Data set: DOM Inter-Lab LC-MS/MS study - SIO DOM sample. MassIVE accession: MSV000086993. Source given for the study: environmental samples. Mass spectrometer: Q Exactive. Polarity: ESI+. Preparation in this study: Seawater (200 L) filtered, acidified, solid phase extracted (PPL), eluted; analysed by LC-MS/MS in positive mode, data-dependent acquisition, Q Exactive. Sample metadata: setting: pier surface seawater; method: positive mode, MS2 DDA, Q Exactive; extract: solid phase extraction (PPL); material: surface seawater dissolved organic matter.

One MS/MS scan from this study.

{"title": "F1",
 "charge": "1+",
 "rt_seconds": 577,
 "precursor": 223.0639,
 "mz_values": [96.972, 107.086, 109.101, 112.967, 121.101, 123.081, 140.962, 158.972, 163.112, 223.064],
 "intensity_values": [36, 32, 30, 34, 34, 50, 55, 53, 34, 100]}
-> Fragments with one fitting formula: 107.086 C8H11+.
